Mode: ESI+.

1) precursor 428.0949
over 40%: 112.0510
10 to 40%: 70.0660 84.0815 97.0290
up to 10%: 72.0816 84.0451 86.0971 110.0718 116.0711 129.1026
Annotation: By mass alone: 116.0711 C5H10NO2+, 112.0510 C4H6N3O+, 110.0718 C5H8N3+, 97.0290 C5H5O2+, 86.0971 C5H12N+, 84.0815 C5H10N+, 72.0816 C4H10N+, 70.0660 C4H8N+. Candidate ion formulas, none certain: C17H22N3O6S2+, score 0.29; C16H18N3O11+, score 0.26. Retention 6.6 min.

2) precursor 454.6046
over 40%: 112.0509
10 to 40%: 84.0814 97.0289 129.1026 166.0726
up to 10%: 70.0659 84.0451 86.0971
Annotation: By mass alone: 112.0509 C4H6N3O+, 97.0289 C5H5O2+, 84.0814 C5H10N+, 70.0659 C4H8N+. Retention 6.6 min.

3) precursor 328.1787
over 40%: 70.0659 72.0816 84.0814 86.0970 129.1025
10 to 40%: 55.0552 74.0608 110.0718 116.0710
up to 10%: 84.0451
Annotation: By mass alone: 116.0710 C5H10NO2+, 110.0718 C5H8N3+, 86.0970 C5H12N+, 84.0814 C5H10N+, 84.0451 C4H6NO+, 74.0608 C3H8NO+, 72.0816 C4H10N+, 70.0659 C4H8N+, 55.0552 C4H7+. Often a marker: 86.0970 (leucine or isoleucine immonium), 84.0814 (lysine or pipecolate immonium), 70.0659 (proline immonium); isomers are possible. Retention 6.6 min.

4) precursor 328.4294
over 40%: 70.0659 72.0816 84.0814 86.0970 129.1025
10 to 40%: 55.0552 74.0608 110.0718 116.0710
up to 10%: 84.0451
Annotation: By mass alone: 116.0710 C5H10NO2+, 110.0718 C5H8N3+, 86.0970 C5H12N+, 84.0814 C5H10N+, 84.0451 C4H6NO+, 74.0608 C3H8NO+, 72.0816 C4H10N+, 70.0659 C4H8N+, 55.0552 C4H7+. Often a marker: 86.0970 (leucine or isoleucine immonium), 84.0814 (lysine or pipecolate immonium), 70.0659 (proline immonium); isomers are possible. Retention 6.6 min.

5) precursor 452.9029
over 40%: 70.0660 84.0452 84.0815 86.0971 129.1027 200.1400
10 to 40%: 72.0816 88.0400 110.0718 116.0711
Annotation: By mass alone: 116.0711 C5H10NO2+, 110.0718 C5H8N3+, 88.0400 C3H6NO2+, 86.0971 C5H12N+, 84.0815 C5H10N+, 84.0452 C4H6NO+, 72.0816 C4H10N+, 70.0660 C4H8N+. Often a marker: 110.0718 (histidine immonium), 86.0971 (leucine or isoleucine immonium), 84.0815 (lysine or pipecolate immonium); isomers are possible. Retention 6.6 min.

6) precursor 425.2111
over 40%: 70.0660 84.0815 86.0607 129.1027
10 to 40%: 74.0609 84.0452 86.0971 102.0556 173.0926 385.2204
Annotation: By mass alone: 173.0926 C7H13N2O3+, 102.0556 C4H8NO2+, 86.0971 C5H12N+, 86.0607 C4H8NO+, 84.0815 C5H10N+, 84.0452 C4H6NO+, 74.0609 C3H8NO+, 70.0660 C4H8N+. Often a marker: 86.0971 (leucine or isoleucine immonium), 84.0815 (lysine or pipecolate immonium), 84.0452 (glutamate or glutamine fragment); isomers are possible. Retention 6.6 min.

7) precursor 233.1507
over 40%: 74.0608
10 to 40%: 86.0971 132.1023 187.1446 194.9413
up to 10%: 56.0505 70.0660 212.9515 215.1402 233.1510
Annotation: Ion C10H21N2O4+, likely [M+H]+ of C10H20N2O4; structure open. Likely class: Carboxylic acids and derivatives. Estimated probability 0.96. Retention 6.6 min.
Ranked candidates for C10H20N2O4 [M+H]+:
- Threonylleucine, CC(C)CC(NC(=O)C(N)C(C)O)C(=O)O, p=0.30
- Thr-Ile, CCC(C)C(NC(=O)C(N)C(C)O)C(=O)O, p=0.10
- other, p=0.60
Annotated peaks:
- 233.1510 = precursor
- 215.1402 = C10H19N2O3+ (loss of H2O)
- 187.1446 = C9H19N2O2+ (loss of CH2O2)
- 132.1023 = C6H14NO2+
- 86.0971 = C5H12N+
- 74.0608 = C3H8NO+
- 70.0660 = C4H8N+
- 56.0505 = C3H6N+

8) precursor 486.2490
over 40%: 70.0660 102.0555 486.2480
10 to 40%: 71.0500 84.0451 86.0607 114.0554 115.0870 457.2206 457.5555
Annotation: By mass alone: 115.0870 C5H11N2O+, 114.0554 C5H8NO2+, 102.0555 C4H8NO2+, 86.0607 C4H8NO+, 84.0451 C4H6NO+, 71.0500 C4H7O+, 70.0660 C4H8N+. Often a marker: 84.0451 (glutamate or glutamine fragment), 70.0660 (proline immonium); isomers are possible. Retention 6.7 min.

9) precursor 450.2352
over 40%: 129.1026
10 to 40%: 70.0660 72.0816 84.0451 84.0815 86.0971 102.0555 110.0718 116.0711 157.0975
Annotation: Best ion formula, uncertain: C21H32N5O6+. Estimated probability 0.57. Retention 6.7 min.
Annotated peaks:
- 157.0975 = C7H13N2O2+
- 129.1026 = C6H13N2O+
- 116.0711 = C5H10NO2+
- 110.0718 = C5H8N3+
- 102.0555 = C4H8NO2+
- 86.0971 = C5H12N+
- 84.0815 = C5H10N+
- 84.0451 = C4H6NO+
- 72.0816 = C4H10N+
- 70.0660 = C4H8N+

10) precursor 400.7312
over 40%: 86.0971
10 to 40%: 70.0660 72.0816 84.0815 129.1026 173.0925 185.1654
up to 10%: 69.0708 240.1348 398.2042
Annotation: By mass alone: 173.0925 C7H13N2O3+, 86.0971 C5H12N+, 84.0815 C5H10N+, 72.0816 C4H10N+, 70.0660 C4H8N+, 69.0708 C5H9+. Often a marker: 86.0971 (leucine or isoleucine immonium), 84.0815 (lysine or pipecolate immonium), 70.0660 (proline immonium); isomers are possible. Retention 6.7 min.

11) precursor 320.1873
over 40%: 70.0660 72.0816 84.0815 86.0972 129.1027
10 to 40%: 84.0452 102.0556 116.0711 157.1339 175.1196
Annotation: By mass alone: 116.0711 C5H10NO2+, 102.0556 C4H8NO2+, 86.0972 C5H12N+, 84.0815 C5H10N+, 84.0452 C4H6NO+, 72.0816 C4H10N+, 70.0660 C4H8N+. Often a marker: 86.0972 (leucine or isoleucine immonium), 84.0815 (lysine or pipecolate immonium), 84.0452 (glutamate or glutamine fragment); isomers are possible. Retention 6.7 min.

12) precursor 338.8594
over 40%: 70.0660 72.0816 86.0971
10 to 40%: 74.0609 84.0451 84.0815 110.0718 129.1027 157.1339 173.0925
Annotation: By mass alone: 110.0718 C5H8N3+, 86.0971 C5H12N+, 84.0815 C5H10N+, 84.0451 C4H6NO+, 74.0609 C3H8NO+, 72.0816 C4H10N+, 70.0660 C4H8N+. Often a marker: 86.0971 (leucine or isoleucine immonium), 84.0815 (lysine or pipecolate immonium), 84.0451 (glutamate or glutamine fragment); isomers are possible. Retention 6.7 min.

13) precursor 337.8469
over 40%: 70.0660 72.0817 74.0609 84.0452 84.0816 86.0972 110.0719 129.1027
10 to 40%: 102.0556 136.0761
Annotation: By mass alone: 102.0556 C4H8NO2+, 86.0972 C5H12N+, 84.0816 C5H10N+, 84.0452 C4H6NO+, 74.0609 C3H8NO+, 72.0817 C4H10N+, 70.0660 C4H8N+. Often a marker: 86.0972 (leucine or isoleucine immonium), 84.0816 (lysine or pipecolate immonium), 84.0452 (glutamate or glutamine fragment); isomers are possible. Retention 6.7 min.

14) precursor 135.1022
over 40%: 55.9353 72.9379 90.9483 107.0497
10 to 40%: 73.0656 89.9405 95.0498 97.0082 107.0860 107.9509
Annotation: Ion C6H15O3+, likely [M+H]+ of C6H14O3; structure open. Some main peaks are unassigned, so the spectrum may be mixed. Retention 6.8 min.

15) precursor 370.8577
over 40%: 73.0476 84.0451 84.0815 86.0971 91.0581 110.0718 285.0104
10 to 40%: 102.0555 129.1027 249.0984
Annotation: By mass alone: 110.0718 C5H8N3+, 102.0555 C4H8NO2+, 86.0971 C5H12N+, 84.0815 C5H10N+, 84.0451 C4H6NO+. Often a marker: 110.0718 (histidine immonium), 86.0971 (leucine or isoleucine immonium), 84.0815 (lysine or pipecolate immonium); isomers are possible. Retention 6.8 min.

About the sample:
Organism or sample type: Mus musculus
MS platform: Q-Exactive
Study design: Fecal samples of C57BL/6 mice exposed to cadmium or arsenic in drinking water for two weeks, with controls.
Sample metadata: medium: drinking water; time: 2 weeks exposure; strain: C57BL/6; material: feces; method: nanoLC Q-Exactive positive DDA
Project: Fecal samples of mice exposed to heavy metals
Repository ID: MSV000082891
